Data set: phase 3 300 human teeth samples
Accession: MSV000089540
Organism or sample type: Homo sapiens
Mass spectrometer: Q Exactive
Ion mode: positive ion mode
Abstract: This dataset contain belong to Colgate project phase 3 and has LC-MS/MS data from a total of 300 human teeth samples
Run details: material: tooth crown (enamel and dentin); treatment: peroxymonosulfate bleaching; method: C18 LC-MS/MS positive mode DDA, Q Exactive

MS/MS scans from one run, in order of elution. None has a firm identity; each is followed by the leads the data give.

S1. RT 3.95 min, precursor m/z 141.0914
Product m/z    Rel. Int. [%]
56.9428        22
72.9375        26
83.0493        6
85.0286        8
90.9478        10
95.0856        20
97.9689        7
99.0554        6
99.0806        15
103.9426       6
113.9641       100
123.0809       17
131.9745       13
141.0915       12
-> Likely formula C8H12O2 ([M+H]+, ion C8H13O2+). Much of the strong signal is not assigned to this ion.

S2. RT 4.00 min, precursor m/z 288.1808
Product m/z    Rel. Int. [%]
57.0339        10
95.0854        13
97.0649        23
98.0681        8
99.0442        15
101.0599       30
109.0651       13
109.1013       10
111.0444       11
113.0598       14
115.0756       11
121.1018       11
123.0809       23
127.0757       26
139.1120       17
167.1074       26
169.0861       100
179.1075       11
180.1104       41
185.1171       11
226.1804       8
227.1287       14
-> Likely formula C14H22O5 ([M+NH4]+, ion C14H26NO5+).
Peaks: 227.1287 C12H19O4+ (loss of C2H7NO); 226.1804 C13H24NO2+ (loss of CH2O3); 185.1171 C10H17O3+; 179.1075 C11H15O2+; 169.0861 C9H13O3+; 167.1074 C10H15O2+; 139.1120 C9H15O+; 127.0757 C7H11O2+; 121.1018 C9H13+; 115.0756 C6H11O2+; 113.0598 C6H9O2+; 111.0444 C6H7O2+; 109.1013 C8H13+; 109.0651 C7H9O+; 101.0599 C5H9O2+; 99.0442 C5H7O2+; 97.0649 C6H9O+; 95.0854 C7H11+; 57.0339 C3H5O+

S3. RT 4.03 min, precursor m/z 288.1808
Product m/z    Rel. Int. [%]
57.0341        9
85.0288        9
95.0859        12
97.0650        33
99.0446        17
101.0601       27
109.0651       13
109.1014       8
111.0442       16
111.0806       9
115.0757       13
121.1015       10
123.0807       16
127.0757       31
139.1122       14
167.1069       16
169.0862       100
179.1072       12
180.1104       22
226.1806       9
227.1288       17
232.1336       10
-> Likely formula C14H22O5 ([M+NH4]+, ion C14H26NO5+).
Peaks: 227.1288 C12H19O4+ (loss of C2H7NO); 226.1806 C13H24NO2+ (loss of CH2O3); 179.1072 C11H15O2+; 169.0862 C9H13O3+; 167.1069 C10H15O2+; 139.1122 C9H15O+; 127.0757 C7H11O2+; 121.1015 C9H13+; 115.0757 C6H11O2+; 111.0806 C7H11O+; 111.0442 C6H7O2+; 109.1014 C8H13+; 109.0651 C7H9O+; 101.0601 C5H9O2+; 99.0446 C5H7O2+; 97.0650 C6H9O+; 95.0859 C7H11+; 85.0288 C4H5O2+; 57.0341 C3H5O+

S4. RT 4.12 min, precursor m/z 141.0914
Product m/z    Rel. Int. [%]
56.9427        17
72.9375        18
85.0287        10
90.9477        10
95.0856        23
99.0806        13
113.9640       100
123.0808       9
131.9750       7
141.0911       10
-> Likely formula C8H12O2 ([M+H]+, ion C8H13O2+). Much of the strong signal is not assigned to this ion.

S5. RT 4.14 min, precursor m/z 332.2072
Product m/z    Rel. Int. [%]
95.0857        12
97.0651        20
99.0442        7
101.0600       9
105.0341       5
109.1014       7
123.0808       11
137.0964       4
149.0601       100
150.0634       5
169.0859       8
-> Likely formula C16H26O6 ([M+NH4]+, ion C16H30NO6+). A better scan would help confirm this.
Peaks: 169.0859 C9H13O3+; 149.0601 C9H9O2+; 137.0964 C9H13O+; 109.1014 C8H13+; 105.0341 C7H5O+; 101.0600 C5H9O2+; 99.0442 C5H7O2+; 97.0651 C6H9O+; 95.0857 C7H11+

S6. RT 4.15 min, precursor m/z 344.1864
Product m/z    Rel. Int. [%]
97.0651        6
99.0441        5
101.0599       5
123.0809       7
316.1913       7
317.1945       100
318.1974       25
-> Ion formula C20H26NO4+; adduct and structure open. A better scan would help confirm this. Much of the strong signal is not assigned to this ion.

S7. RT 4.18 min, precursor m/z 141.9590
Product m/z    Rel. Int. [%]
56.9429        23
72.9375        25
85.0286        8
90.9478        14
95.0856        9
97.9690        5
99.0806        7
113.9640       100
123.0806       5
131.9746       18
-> Reads as iron adduct ion (FeC3H4NO2+).

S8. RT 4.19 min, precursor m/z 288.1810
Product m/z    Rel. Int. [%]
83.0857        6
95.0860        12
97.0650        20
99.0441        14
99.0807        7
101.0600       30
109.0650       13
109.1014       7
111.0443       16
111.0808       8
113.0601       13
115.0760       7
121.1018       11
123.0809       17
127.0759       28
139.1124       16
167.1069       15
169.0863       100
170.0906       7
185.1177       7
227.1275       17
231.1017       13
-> Likely formula C14H22O5 ([M+NH4]+, ion C14H26NO5+).
Peaks: 227.1275 C12H19O4+ (loss of C2H7NO); 185.1177 C10H17O3+; 169.0863 C9H13O3+; 167.1069 C10H15O2+; 139.1124 C9H15O+; 127.0759 C7H11O2+; 121.1018 C9H13+; 115.0760 C6H11O2+; 113.0601 C6H9O2+; 111.0808 C7H11O+; 111.0443 C6H7O2+; 109.1014 C8H13+; 109.0650 C7H9O+; 101.0600 C5H9O2+; 99.0807 C6H11O+; 99.0441 C5H7O2+; 97.0650 C6H9O+; 95.0860 C7H11+; 83.0857 C6H11+

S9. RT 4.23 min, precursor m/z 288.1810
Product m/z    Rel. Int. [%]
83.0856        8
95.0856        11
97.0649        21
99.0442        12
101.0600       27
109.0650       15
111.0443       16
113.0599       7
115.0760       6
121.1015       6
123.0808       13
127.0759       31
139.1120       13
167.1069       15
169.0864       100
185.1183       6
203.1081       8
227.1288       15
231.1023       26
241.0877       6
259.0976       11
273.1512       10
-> Likely formula C14H22O5 ([M+NH4]+, ion C14H26NO5+).
Peaks: 227.1288 C12H19O4+ (loss of C2H7NO); 203.1081 C13H15O2+ (loss of CH11NO3); 185.1183 C10H17O3+; 169.0864 C9H13O3+; 167.1069 C10H15O2+; 139.1120 C9H15O+; 127.0759 C7H11O2+; 121.1015 C9H13+; 115.0760 C6H11O2+; 113.0599 C6H9O2+; 111.0443 C6H7O2+; 109.0650 C7H9O+; 101.0600 C5H9O2+; 99.0442 C5H7O2+; 97.0649 C6H9O+; 95.0856 C7H11+; 83.0856 C6H11+

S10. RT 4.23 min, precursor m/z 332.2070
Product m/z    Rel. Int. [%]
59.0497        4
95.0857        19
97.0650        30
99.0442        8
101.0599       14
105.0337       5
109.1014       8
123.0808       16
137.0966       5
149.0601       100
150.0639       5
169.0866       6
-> Likely formula C16H26O6 ([M+NH4]+, ion C16H30NO6+). A better scan would help confirm this.
Peaks: 169.0866 C9H13O3+; 149.0601 C9H9O2+; 137.0966 C9H13O+; 109.1014 C8H13+; 105.0337 C7H5O+; 101.0599 C5H9O2+; 99.0442 C5H7O2+; 97.0650 C6H9O+; 95.0857 C7H11+; 59.0497 C3H7O+

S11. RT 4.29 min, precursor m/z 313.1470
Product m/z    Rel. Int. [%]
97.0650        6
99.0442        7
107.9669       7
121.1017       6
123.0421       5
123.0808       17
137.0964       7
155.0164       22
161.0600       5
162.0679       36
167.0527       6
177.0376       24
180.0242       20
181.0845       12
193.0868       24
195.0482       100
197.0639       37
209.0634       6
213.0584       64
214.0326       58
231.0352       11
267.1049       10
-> Losses from the precursor: C2H6O to 267.1049. Low-mass fragments fit 137.0964 C9H13O+, 121.1017 C9H13+, 99.0442 C5H7O2+, 97.0650 C6H9O+.

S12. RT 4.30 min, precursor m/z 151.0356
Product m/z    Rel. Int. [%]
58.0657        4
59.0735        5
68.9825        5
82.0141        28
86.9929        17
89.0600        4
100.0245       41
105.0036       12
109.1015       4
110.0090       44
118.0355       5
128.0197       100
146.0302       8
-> Reads as magnesium adduct ion (MgC5H7N2O2+).

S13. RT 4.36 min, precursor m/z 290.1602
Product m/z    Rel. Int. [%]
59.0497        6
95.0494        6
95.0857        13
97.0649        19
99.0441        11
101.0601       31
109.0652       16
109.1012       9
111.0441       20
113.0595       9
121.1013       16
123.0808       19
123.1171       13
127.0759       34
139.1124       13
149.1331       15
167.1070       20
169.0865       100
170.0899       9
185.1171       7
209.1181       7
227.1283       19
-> Likely formula C13H20O6 ([M+NH4]+, ion C13H24NO6+).
Ranked candidates for C13H20O6 [M+NH4]+: 6,8-dioxotridecanedioic acid, O=C(O)CCCCC(=O)CC(=O)CCCCC(=O)O: 5%; CCC1CC(=O)OC(C)CC(=O)OC(C)CC(=O)O1: 3%; CC(C)(CC(=O)CC(=O)CC(C)(C)C(=O)O)C(=O)O (in silico): 3%; not listed: 89%
Peaks: 227.1283 C12H19O4+ (loss of CH5NO2); 209.1181 C12H17O3+ (loss of CH7NO3); 185.1171 C10H17O3+; 169.0865 C9H13O3+; 167.1070 C10H15O2+; 149.1331 C11H17+; 139.1124 C9H15O+; 127.0759 C7H11O2+; 123.1171 C9H15+; 121.1013 C9H13+; 113.0595 C6H9O2+; 111.0441 C6H7O2+; 109.1012 C8H13+; 109.0652 C7H9O+; 101.0601 C5H9O2+; 99.0441 C5H7O2+; 97.0649 C6H9O+; 95.0857 C7H11+; 95.0494 C6H7O+; 59.0497 C3H7O+

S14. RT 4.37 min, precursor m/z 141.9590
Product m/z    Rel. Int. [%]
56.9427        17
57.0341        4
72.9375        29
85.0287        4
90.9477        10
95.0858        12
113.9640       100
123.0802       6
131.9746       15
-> Reads as iron adduct ion (FeC3H4NO2+).

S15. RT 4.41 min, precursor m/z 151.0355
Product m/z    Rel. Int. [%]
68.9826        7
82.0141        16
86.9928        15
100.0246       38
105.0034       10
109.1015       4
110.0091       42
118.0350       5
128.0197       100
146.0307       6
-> Reads as magnesium adduct ion (MgC5H7N2O2+).

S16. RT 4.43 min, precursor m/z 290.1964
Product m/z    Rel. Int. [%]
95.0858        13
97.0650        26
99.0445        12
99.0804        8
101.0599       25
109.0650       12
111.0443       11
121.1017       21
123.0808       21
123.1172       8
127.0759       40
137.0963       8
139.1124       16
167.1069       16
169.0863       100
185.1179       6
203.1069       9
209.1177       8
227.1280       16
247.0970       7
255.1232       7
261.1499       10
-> Likely formula C14H24O5 ([M+NH4]+, ion C14H28NO5+).
Peaks: 227.1280 C12H19O4+ (loss of C2H9NO); 209.1177 C12H17O3+ (loss of C2H11NO2); 185.1179 C10H17O3+; 139.1124 C9H15O+; 137.0963 C9H13O+; 127.0759 C7H11O2+; 123.1172 C9H15+; 121.1017 C9H13+; 111.0443 C6H7O2+; 109.0650 C7H9O+; 101.0599 C5H9O2+; 99.0804 C6H11O+; 99.0445 C5H7O2+; 97.0650 C6H9O+; 95.0858 C7H11+

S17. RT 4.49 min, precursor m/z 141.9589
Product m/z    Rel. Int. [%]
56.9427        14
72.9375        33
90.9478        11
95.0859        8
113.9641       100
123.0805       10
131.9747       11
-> Reads as iron adduct ion (FeC3H4NO2+).

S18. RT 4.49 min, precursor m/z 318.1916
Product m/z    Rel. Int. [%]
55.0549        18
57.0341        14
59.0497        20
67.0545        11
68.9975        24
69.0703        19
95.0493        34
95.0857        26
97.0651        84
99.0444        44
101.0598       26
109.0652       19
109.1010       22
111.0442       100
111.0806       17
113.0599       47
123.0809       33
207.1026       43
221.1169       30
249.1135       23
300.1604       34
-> Best ion formula, uncertain: C15H28NO6+.
Ranked candidates for C15H24O6 [M+NH4]+: C=CCOC1C(C2COC(C)(C)O2)OC2OC(C)(C)OC21: 5%; CC=COC1C(C2COC(C)(C)O2)OC2OC(C)(C)OC21: 4%; COC(=O)C=C(C)CC1OCC(C)(O)C2OC(C)(C)OC12: 3%; not listed: 88%
Peaks: 221.1169 C13H17O3+ (loss of C2H11NO3); 207.1026 C12H15O3+; 113.0599 C6H9O2+; 111.0806 C7H11O+; 111.0442 C6H7O2+; 109.1010 C8H13+; 109.0652 C7H9O+; 101.0598 C5H9O2+; 99.0444 C5H7O2+; 97.0651 C6H9O+; 95.0857 C7H11+; 95.0493 C6H7O+; 69.0703 C5H9+; 68.9975 C3HO2+; 67.0545 C5H7+; 59.0497 C3H7O+; 57.0341 C3H5O+; 55.0549 C4H7+

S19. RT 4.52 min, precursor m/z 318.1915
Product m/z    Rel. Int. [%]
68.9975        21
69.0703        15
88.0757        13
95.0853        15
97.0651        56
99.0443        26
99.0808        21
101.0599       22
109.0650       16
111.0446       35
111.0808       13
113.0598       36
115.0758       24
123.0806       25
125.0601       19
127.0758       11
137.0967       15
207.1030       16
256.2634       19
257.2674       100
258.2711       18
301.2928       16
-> Likely formula C15H24O6 ([M+NH4]+, ion C15H28NO6+).
Peaks: 207.1030 C12H15O3+; 137.0967 C9H13O+; 127.0758 C7H11O2+; 125.0601 C7H9O2+; 115.0758 C6H11O2+; 113.0598 C6H9O2+; 111.0808 C7H11O+; 111.0446 C6H7O2+; 109.0650 C7H9O+; 101.0599 C5H9O2+; 99.0808 C6H11O+; 99.0443 C5H7O2+; 97.0651 C6H9O+; 95.0853 C7H11+; 69.0703 C5H9+; 68.9975 C3HO2+

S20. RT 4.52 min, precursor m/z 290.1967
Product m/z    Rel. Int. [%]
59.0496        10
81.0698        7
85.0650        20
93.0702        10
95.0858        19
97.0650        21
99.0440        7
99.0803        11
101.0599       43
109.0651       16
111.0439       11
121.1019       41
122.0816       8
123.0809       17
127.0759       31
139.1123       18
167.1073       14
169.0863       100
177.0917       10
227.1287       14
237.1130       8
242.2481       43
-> Best ion formula, uncertain: C14H28NO5+.
Peaks: 227.1287 C12H19O4+ (loss of C2H9NO); 177.0917 C11H13O2+; 139.1123 C9H15O+; 127.0759 C7H11O2+; 121.1019 C9H13+; 111.0439 C6H7O2+; 109.0651 C7H9O+; 101.0599 C5H9O2+; 99.0803 C6H11O+; 99.0440 C5H7O2+; 97.0650 C6H9O+; 95.0858 C7H11+; 93.0702 C7H9+; 85.0650 C5H9O+; 81.0698 C6H9+; 59.0496 C3H7O+

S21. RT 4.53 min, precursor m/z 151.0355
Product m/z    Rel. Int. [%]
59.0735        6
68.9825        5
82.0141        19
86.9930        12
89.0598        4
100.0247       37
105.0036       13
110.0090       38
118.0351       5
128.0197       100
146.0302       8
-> Reads as magnesium adduct ion (MgC5H7N2O2+).

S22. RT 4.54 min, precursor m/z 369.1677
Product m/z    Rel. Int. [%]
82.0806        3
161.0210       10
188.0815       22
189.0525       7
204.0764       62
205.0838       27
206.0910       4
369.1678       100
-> Likely formula C20H26O5 ([M+Na]+, ion C20H26NaO5+).
Peaks: 369.1678 C20H26NaO5+ (precursor); 205.0838 C10H14NaO3+; 204.0764 C10H13NaO3+•; 189.0525 C9H10NaO3+; 188.0815 C10H13NaO2+•; 161.0210 C7H6NaO3+
